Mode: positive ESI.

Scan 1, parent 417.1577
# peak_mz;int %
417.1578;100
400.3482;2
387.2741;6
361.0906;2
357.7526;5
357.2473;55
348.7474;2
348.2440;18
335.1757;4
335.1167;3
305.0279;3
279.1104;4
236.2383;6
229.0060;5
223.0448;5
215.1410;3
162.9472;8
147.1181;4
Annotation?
Tentative composition C19H31O6P2+. It comes off at 311 s.

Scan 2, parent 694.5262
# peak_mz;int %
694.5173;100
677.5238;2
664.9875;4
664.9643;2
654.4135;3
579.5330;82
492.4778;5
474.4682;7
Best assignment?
Likely inorganic or metal-containing ion. (p = 0.80). It comes off at 314 s.

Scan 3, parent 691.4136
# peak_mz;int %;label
691.4152;39;C40H60NaO8+ precursor
413.2652;100;C24H38NaO4+
301.1396;29;C16H22NaO4+
Identity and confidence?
Tentative composition C40H60NaO8+. This scan alone may not settle the call. (p = 0.81). It comes off at 310 s.

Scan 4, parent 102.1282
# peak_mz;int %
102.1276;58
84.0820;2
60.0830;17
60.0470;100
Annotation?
Tentative composition C6H16N+. It comes off at 303 s.

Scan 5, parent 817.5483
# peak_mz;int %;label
817.5473;100;C48H73N4O7+ precursor
782.5112;37;C48H68N3O6+ (H2O + NH3 lost)
744.4548;22;C44H62N3O7+ (C4H11N lost)
726.4441;2;
688.3961;35;C40H54N3O7+
632.3326;27;C36H46N3O7+
564.3427;76;C33H46N3O5+
508.2837;2;
346.1763;19;C18H24N3O4+
260.1636;6;C16H22NO2+
219.1739;71;C15H23O+
217.1578;17;C15H21O+
179.1057;2;
163.1102;2;
Annotation?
C48H73N4O7+; most likely C48H69N3O7 as [M+NH4]+. No structure assigned. Likely class: Benzene and substituted derivatives. (p = 0.74). It comes off at 317 s.
Possible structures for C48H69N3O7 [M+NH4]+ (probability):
CC(C)(C)c1cc(Cn2c(=O)n(Cc3cc(C(C)(C)C)c(O)c(C(C)(C)C)c3)c(=O)n(C(O)c3cc(C(C)(C)C)c(O)c(C(C)(C)C)c3)c2=O)cc(C(C)(C)C)c1O (in silico), p=0.12
CC(C)(C)c1cc(Cn2c(=O)n(Cc3cc(C(C)(C)C)c(O)c(C(C)(C)C)c3)c(=O)n(Cc3cc(C(C)(C)C)c(O)c(C(C)(C)CO)c3)c2=O)cc(C(C)(C)C)c1O (in silico), p=0.04
something else, p=0.84

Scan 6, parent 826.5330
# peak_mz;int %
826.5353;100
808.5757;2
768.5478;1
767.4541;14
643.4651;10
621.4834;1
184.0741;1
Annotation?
Composition C46H78NNaO8P+; not identified further. It comes off at 335 s.

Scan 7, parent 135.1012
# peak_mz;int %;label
135.1023;89;C6H15O3+ precursor
117.0967;12;
117.0879;2;
117.0540;2;
89.0608;31;
73.0658;100;C4H9O+ (C2H6O2 lost)
What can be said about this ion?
Tentative composition C6H15O3+. This spectrum alone may not be enough to confirm it. (p = 0.78). It comes off at 336 s.
Possible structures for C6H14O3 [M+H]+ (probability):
2-(2-Ethoxyethoxy)ethanol, CCOCCOCCO, p=0.57
something else, p=0.43

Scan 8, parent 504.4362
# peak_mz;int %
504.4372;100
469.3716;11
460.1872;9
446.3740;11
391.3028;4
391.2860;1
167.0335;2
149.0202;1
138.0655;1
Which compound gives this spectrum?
Composition C30H59NNaO3+; not identified further. This ion alone may not settle the call. It comes off at 334 s.

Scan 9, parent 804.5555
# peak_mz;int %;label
804.5547;100;C46H79NO8P+ precursor
801.9843;1;
787.5313;6;C46H76O8P+ (NH3 lost)
745.4734;1;
731.4697;1;
621.4782;1;
222.1821;1;
221.1800;6;
220.1776;14;
219.1741;14;C15H23O+
184.0728;13;C5H15NO4P+
What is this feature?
Composition C46H79NO8P+; not identified further. Likely class: Glycerophospholipids. This ion alone may not settle the call. (p = 0.90). It comes off at 338 s.

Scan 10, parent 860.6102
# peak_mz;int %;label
860.6058;100;C46H86NO13+ precursor
842.6016;53;C46H84NO12+ (H2O lost)
802.6372;2;
802.5840;2;
802.5314;4;C42H76NO13+ (C4H10 lost)
801.4461;3;
800.4993;3;
800.4495;2;
680.5490;3;C40H74NO7+
536.5261;2;
536.4966;10;
518.4907;52;C34H64NO2+
500.4839;8;C34H62NO+
470.3388;3;
413.2712;2;
264.2732;2;
262.2559;9;
184.0743;2;
Annotation?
A weak lead: Hex2Cer 34:2;O2, C46H85NO13, [M+H]+. (p = 0.81). It comes off at 325 s.

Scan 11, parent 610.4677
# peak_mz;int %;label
610.4675;52;C35H64NO7+ precursor
593.4436;13;C35H61O7+ (NH3 lost)
550.3142;6;
431.3884;100;C29H51O2+
165.0914;19;C10H13O2+
Which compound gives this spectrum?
[M+NH4]+ of C35H60O7; a weak lead is Cc1c(C)c2c(c(C)c1OC1OC(CO)C(O)C(O)C1O)CCC(C)(CCCC(C)CCCC(C)CCCC(C)C)O2 or something close to it. Likely class: Prenol lipids. (p = 0.68). It comes off at 301 s.
Possible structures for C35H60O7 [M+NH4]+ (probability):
Cc1c(C)c2c(c(C)c1OC1OC(CO)C(O)C(O)C1O)CCC(C)(CCCC(C)CCCC(C)CCCC(C)C)O2, p=0.68
Cc1c(C)c2c(c(C)c1OC1OC(C(O)CO)C(O)C1O)CCC(C)(CCCC(C)CCCC(C)CCCC(C)C)O2, p=0.05
something else, p=0.27

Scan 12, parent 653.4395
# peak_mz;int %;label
653.4423;100;C40H61O7+ precursor
593.3992;3;
533.3749;4;C39H49O+
302.1466;1;
301.1492;4;
283.2648;1;
262.9799;1;
133.0619;1;
119.0847;24;C9H11+
105.0750;1;
105.0633;1;
85.1028;1;
59.0625;1;
Annotation?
Tentative composition C40H61O7+. This ion alone may not settle the call. (p = 0.83). It comes off at 329 s.

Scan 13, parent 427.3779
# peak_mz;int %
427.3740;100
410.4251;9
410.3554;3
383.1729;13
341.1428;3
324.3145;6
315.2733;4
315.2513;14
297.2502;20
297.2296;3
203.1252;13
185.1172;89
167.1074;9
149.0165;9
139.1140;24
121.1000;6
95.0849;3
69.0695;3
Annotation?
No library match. Candidate ion formulas, none certain: C26H51O4+, score 0.48. It comes off at 336 s.

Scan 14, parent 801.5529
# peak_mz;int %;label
801.5508;63;C48H73N4O6+ precursor
798.9963;4;
784.5246;47;C48H70N3O6+ (NH3 lost)
728.4623;13;C44H62N3O6+ (C4H11N lost)
672.3972;4;
616.3365;3;
566.3519;4;
560.2753;2;
220.1446;6;C12H18N3O+
220.0278;3;
219.1740;100;C15H23O+
203.1427;7;C14H19O+
Which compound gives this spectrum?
[M+NH4]+ of C48H69N3O6; best candidate, uncertain: Irganox 3114, CC(C)(C)c1cc(Cn2c(=O)n(Cc3cc(C(C)(C)C)c(O)c(C(C)(C)C)c3)c(=O)n(Cc3cc(C(C)(C)C)c(O)c(C(C)(C)C)c3)c2=O)cc(C(C)(C)C)c1O. Likely class: Benzene and substituted derivatives. (p = 0.66). It comes off at 338 s.
Possible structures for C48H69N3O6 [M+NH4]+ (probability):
Irganox 3114, CC(C)(C)c1cc(Cn2c(=O)n(Cc3cc(C(C)(C)C)c(O)c(C(C)(C)C)c3)c(=O)n(Cc3cc(C(C)(C)C)c(O)c(C(C)(C)C)c3)c2=O)cc(C(C)(C)C)c1O, p=0.66
something else, p=0.34

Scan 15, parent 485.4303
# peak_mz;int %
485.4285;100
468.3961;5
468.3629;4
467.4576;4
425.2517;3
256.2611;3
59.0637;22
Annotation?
Composition C28H57N2O4+; not identified further. This ion alone may not settle the call. It comes off at 332 s.

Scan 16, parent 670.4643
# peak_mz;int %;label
670.4676;79;C40H64NO7+ precursor
653.4404;100;C40H61O7+ (NH3 lost)
533.4960;2;
519.3658;59;C31H51O6+
501.3572;20;C31H49O5+
385.2939;32;C22H41O5+
367.2910;2;
239.2366;12;C16H31O+
119.0845;13;C9H11+
What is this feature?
Tentative composition C40H64NO7+. (p = 0.62). It comes off at 309 s.

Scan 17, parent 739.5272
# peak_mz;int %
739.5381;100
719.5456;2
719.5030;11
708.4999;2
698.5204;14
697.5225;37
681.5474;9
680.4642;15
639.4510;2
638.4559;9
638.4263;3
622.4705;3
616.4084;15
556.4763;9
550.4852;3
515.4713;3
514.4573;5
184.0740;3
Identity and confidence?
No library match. Candidate ion formulas, none certain: C44H71N2O7+, score 0.09. It comes off at 313 s.

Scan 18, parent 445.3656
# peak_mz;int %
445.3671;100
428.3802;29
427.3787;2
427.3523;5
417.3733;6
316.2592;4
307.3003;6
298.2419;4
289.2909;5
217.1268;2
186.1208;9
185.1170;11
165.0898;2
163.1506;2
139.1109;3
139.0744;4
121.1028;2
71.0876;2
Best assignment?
Tentative composition C29H49O3+. This spectrum alone may not be enough to confirm it. It comes off at 336 s.

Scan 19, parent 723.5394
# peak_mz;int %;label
723.5401;100;C39H77N2NaO6P+ precursor
664.4667;24;C36H68NNaO6P+ (C3H9N lost)
540.4741;15;
Which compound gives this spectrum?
A weak lead: SM 34:2;O2, C39H77N2O6P, [M+Na]+. (p = 0.56). It comes off at 330 s.

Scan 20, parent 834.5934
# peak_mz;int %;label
834.5948;100;C44H84NO13+ precursor
816.5830;57;C44H82NO12+ (H2O lost)
776.5178;2;C40H74NO13+ (C4H10 lost)
774.5094;2;
774.4760;1;
698.5099;2;
654.5285;2;
510.4922;9;
492.4734;54;
474.4711;4;
462.4592;2;
264.2676;4;C18H34N+
236.2369;10;C16H30N+
224.2350;1;
Best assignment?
A weak lead: Hex2Cer 32:1;O2, C44H83NO13, [M+H]+. (p = 0.57). It comes off at 315 s.

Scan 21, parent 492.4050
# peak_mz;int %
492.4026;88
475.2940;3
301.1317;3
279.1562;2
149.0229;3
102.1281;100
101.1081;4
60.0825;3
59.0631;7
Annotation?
Tentative composition C30H54NO4+. (p = 0.81). It comes off at 305 s.

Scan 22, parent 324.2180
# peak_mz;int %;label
324.2179;100;C18H30NO4+ precursor
307.3069;3;
307.2426;1;
307.2067;2;
307.1743;4;
306.2278;2;
289.1556;6;
279.1580;49;C16H23O4+ (C2H7N lost)
279.0991;4;
205.0848;26;
149.0223;68;C8H5O3+
113.0591;3;
86.0961;5;C5H12N+
Best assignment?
Composition C18H30NO4+; not identified further. This scan alone may not settle the call. (p = 0.94). It comes off at 311 s.

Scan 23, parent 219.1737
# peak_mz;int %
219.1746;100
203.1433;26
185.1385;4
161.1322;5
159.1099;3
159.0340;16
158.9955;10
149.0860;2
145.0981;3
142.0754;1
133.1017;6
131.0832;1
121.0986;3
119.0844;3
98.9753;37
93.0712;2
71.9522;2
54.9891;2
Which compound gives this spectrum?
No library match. No confident formula. Small ions: 161.1322 C12H17+, 133.1017 C10H13+. It comes off at 318 s.

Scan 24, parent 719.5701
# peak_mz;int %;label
719.5668;100;C39H80N2O7P+ precursor
701.5572;6;C39H78N2O6P+ (H2O lost)
659.3002;1;
617.1771;1;
465.3447;20;C23H50N2O5P+
447.3348;1;C23H48N2O4P+
441.2981;16;C21H46O7P+
437.3151;1;
301.1398;5;
184.0722;28;C5H15NO4P+
What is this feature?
C39H80N2O7P+; most likely C39H79N2O7P as [M+H]+. No structure assigned. This scan alone may not settle the call. (p = 0.85). It comes off at 298 s.

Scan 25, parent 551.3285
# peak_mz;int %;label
551.3264;100;C34H48O4P+ precursor
495.2621;50;C30H40O4P+ (C4H8 lost)
439.2019;75;C26H32O4P+
383.1384;28;C22H24O4P+
327.0769;13;C18H16O4P+
Annotation?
[M+H]+ of C34H47O4P; best candidate, uncertain: bis(2,4-ditert-butylphenyl) phenyl phosphate, CC(C)(C)c1ccc(OP(=O)(Oc2ccccc2)Oc2ccc(C(C)(C)C)cc2C(C)(C)C)c(C(C)(C)C)c1. Likely class: Organic phosphoric acids and derivatives. (p = 0.55). It comes off at 338 s.
Possible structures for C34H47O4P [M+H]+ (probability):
bis(2,4-ditert-butylphenyl) phenyl phosphate, CC(C)(C)c1ccc(OP(=O)(Oc2ccccc2)Oc2ccc(C(C)(C)C)cc2C(C)(C)C)c(C(C)(C)C)c1, p=0.55
something else, p=0.45

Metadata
Method: positive mode QTOF
Run type: pooled QC
Project: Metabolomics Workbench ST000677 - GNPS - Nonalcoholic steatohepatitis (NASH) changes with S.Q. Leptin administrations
Keywords: Metabolomics Workbench, ST000677, MS analysis
